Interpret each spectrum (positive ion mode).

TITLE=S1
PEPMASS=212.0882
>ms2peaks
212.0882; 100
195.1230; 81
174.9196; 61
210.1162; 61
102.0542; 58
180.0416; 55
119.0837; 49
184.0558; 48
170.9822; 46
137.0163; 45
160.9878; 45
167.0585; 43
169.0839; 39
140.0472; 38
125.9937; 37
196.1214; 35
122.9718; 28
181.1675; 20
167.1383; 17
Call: Precursor loses C2H4 to 184.0558. Best ion formula, uncertain: C8H15NNaO4+. This ion alone may not settle the call. Some main peaks are unassigned, so the spectrum may be mixed. tR 2.0 min.

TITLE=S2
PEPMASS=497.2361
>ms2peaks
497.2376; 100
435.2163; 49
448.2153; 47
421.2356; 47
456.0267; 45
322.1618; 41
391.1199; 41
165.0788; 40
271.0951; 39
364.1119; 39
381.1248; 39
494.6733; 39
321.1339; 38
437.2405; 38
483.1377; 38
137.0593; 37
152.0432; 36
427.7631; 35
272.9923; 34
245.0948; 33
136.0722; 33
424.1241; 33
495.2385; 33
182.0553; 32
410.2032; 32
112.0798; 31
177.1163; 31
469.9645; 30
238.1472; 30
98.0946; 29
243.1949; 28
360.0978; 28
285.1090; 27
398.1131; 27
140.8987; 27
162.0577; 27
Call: Best ion formula, uncertain: C20H42KO11+. This ion alone may not settle the call. Some main peaks are unassigned, so the spectrum may be mixed. tR 2.7 min.

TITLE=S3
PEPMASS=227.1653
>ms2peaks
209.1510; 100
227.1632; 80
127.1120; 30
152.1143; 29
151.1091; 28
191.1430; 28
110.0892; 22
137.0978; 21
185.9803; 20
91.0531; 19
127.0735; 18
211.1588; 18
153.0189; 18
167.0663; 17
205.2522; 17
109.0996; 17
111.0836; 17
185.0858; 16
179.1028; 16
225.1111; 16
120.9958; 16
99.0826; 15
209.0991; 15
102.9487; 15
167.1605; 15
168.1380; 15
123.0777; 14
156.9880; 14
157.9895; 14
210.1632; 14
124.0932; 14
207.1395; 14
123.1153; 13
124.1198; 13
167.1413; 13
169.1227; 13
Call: Precursor loses 2 H2O to 191.1430. Best ion formula, uncertain: C13H23O3+. A better scan would help confirm this. Some main peaks are unassigned, so the spectrum may be mixed. tR 3.0 min.

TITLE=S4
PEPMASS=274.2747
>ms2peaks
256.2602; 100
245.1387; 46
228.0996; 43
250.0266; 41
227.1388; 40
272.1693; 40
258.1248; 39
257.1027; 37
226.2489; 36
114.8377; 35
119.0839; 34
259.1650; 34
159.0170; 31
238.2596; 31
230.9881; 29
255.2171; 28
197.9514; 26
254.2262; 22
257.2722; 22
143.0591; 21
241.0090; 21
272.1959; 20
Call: Composition C16H36NO2+; not identified further. A better scan would help confirm this. Some main peaks are unassigned, so the spectrum may be mixed. tR 5.1 min.

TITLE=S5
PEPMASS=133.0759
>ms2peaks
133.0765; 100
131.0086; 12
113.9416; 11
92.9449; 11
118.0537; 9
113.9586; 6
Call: Best ion formula, uncertain: C8H9N2+. tR 5.3 min.

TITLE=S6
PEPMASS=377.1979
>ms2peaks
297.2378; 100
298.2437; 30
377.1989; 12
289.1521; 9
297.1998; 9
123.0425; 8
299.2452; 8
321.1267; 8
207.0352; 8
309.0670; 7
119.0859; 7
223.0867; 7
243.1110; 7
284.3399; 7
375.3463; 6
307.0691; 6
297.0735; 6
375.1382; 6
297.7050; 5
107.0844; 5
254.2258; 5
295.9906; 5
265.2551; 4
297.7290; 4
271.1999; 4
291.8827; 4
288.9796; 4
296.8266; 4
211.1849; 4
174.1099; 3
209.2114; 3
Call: C16H34NaO6S+; most likely C16H34O6S as [M+Na]+. No structure assigned. A better scan would help confirm this. (p = 0.74). tR 6.2 min.
Chance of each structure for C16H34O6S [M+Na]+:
2-(2-dodecoxyethoxy)ethyl hydrogen sulfate, CCCCCCCCCCCCOCCOCCOS(=O)(=O)O 0.33
not listed 0.67

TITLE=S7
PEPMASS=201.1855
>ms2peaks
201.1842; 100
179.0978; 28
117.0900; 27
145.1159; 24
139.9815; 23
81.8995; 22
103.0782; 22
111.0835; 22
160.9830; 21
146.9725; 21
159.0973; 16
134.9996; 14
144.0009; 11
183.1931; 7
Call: Best ion formula, uncertain: C12H25O2+. This spectrum alone may not be enough to confirm it. Some main peaks are unassigned, so the spectrum may be mixed. tR 6.4 min.

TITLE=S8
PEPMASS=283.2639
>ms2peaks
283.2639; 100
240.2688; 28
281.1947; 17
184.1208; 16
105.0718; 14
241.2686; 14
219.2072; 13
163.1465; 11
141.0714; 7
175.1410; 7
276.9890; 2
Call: Best ion formula, uncertain: C18H35O2+. A better scan would help confirm this. tR 6.7 min.

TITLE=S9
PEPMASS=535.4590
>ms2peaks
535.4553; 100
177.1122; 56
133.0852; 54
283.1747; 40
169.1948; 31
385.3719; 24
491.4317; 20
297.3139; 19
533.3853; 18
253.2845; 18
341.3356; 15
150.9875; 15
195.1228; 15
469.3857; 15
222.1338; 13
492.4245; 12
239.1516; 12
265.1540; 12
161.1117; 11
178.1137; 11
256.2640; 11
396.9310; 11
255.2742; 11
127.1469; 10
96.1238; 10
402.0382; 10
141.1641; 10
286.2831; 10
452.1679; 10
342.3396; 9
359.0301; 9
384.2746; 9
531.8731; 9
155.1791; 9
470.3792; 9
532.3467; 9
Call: Peaks explained: 491.4317 C28H59O6+, 283.1747 C12H27O7+, 169.1948 C12H25+. Best ion formula, uncertain: C30H63O7+. tR 8.8 min.

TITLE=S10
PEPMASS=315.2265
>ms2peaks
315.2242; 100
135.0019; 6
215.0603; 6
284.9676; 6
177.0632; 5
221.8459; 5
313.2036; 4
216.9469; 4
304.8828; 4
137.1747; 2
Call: Best ion formula, uncertain: C14H32N2NaO4+. This ion alone may not settle the call. tR 9.2 min.

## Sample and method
Species: Homo sapiens
Instrument: maXis
Material: skin swab
Extract: ethanol-water (1:1)
Clinical group: healthy
Method: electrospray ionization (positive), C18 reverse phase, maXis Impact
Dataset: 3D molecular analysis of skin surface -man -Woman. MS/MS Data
